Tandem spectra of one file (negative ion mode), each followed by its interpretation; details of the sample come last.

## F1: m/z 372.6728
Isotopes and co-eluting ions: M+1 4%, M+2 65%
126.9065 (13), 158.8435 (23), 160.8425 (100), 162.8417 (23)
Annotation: Likely inorganic or metal-containing ion. This scan alone may not settle the call. tR 307 s.

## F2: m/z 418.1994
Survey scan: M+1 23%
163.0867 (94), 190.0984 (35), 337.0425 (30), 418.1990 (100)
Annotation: Tentative composition C22H24N7O2-. tR 322 s.
Ranked candidates for C22H25N7O2 [M-H]-: 0.30 Cn1cc(-c2[nH]c3cc(NC(=O)C(N)C4CCCCC4)cc4c3c2C=NNC4=O)cn1 | 0.70 something else
Annotated peaks: 163.0867: C7H9N5-• | 190.0984: C10H12N3O- | 418.1990: C22H24N7O2- precursor

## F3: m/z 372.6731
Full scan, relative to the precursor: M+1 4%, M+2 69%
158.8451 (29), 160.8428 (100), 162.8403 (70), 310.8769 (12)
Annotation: Likely inorganic or metal-containing ion. This scan alone may not settle the call. tR 309 s.

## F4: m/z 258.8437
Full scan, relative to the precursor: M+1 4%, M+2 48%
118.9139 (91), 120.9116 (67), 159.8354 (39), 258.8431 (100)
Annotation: Likely inorganic or metal-containing ion. This scan alone may not settle the call. tR 54 s.

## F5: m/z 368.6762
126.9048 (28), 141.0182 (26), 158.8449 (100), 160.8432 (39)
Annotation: Likely inorganic or metal-containing ion. This scan alone may not settle the call. tR 314 s.

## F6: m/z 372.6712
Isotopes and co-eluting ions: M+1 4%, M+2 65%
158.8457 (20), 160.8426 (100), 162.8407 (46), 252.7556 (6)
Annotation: Likely inorganic or metal-containing ion. This scan alone may not settle the call. tR 320 s.

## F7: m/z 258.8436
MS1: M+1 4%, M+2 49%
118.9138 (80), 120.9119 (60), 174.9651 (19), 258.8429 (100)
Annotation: Likely inorganic or metal-containing ion. This scan alone may not settle the call. tR 52 s.

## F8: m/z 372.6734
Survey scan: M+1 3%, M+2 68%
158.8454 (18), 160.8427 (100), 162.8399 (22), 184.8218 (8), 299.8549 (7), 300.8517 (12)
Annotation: Likely inorganic or metal-containing ion. This scan alone may not settle the call. tR 305 s.

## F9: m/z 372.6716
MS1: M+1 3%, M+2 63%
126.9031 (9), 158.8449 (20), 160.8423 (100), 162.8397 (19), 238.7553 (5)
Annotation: Likely inorganic or metal-containing ion. This scan alone may not settle the call. tR 317 s.

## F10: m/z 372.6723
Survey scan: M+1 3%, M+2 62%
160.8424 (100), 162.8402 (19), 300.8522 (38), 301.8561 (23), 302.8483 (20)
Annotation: Likely inorganic or metal-containing ion. tR 302 s.

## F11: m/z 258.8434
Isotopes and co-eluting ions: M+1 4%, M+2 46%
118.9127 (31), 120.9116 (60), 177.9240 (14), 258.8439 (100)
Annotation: Likely inorganic or metal-containing ion. tR 53 s.

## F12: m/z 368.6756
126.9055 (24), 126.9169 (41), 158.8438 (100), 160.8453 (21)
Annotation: Likely inorganic or metal-containing ion. This scan alone may not settle the call. tR 316 s.

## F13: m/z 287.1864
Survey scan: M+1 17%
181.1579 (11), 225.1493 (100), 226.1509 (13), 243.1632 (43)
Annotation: Composition C15H27O5-; not identified further. This scan alone may not settle the call. tR 310 s.
Annotated peaks: 225.1493: C13H21O3-

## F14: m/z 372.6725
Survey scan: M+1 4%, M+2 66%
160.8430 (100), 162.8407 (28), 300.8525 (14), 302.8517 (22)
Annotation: Likely inorganic or metal-containing ion. tR 304 s.

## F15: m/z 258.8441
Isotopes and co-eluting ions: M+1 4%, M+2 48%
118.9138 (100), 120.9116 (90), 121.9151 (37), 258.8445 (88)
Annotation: Likely inorganic or metal-containing ion. This scan alone may not settle the call. tR 56 s.

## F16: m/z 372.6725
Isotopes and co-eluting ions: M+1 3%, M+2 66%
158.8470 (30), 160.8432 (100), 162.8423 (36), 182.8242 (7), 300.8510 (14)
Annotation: Likely inorganic or metal-containing ion. This scan alone may not settle the call. tR 313 s.

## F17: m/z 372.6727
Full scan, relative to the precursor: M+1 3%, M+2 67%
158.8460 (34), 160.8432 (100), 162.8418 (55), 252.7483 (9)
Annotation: Likely inorganic or metal-containing ion. This scan alone may not settle the call. tR 311 s.

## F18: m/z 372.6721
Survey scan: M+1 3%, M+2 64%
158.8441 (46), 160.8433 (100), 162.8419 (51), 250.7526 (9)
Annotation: Likely inorganic or metal-containing ion. This scan alone may not settle the call. tR 316 s.

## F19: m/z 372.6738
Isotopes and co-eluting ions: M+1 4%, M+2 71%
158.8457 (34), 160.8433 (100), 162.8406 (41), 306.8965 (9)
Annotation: Likely inorganic or metal-containing ion. This scan alone may not settle the call. tR 306 s.

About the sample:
Species: Asparagopsis taxiformis
Instrument: Bruker timsTOF
Time: Fall
Material: gametophyte thalli
Sampling year: 2021
This injection: fractiontype: B'; month: 10; chromatography: Reversed phase; Phenomenex Kinetex C18 (50 x 2.1mm,1.7um)
Data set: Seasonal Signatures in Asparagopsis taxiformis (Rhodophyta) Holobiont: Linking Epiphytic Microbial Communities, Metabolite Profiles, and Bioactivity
